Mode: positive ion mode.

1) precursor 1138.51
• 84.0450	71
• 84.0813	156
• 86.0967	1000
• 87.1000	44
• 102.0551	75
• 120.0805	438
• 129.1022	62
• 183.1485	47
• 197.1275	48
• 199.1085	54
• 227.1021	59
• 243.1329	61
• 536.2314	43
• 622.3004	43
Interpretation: Small ions: 120.0805 C8H10N+, 102.0551 C4H8NO2+, 86.0967 C5H12N+, 84.0813 C5H10N+, 84.0450 C4H6NO+. RT 665 s.

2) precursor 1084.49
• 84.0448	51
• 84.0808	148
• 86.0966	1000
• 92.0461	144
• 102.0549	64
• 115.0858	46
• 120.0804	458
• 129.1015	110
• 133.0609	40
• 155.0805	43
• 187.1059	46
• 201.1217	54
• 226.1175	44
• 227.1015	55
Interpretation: Small ions: 120.0804 C8H10N+, 102.0549 C4H8NO2+, 86.0966 C5H12N+, 84.0808 C5H10N+, 84.0448 C4H6NO+. RT 665 s.

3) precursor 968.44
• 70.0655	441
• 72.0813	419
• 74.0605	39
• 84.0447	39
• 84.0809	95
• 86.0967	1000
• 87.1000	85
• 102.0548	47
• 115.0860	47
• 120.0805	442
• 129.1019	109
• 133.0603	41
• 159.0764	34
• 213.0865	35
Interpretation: Small ions: 120.0805 C8H10N+, 86.0967 C5H12N+, 84.0809 C5H10N+, 72.0813 C4H10N+, 70.0655 C4H8N+. RT 668 s.

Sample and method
Organism: Nostoc punctiforme
Instrument: Q Exactive
Preparation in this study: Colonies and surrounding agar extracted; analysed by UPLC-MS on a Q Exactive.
Extract: agar surrounding colonies
Genotype: wild type
Strain: ATCC 29133 (PCC 73102)
Project: Nostoc punctiforme ATCC 29133
MassIVE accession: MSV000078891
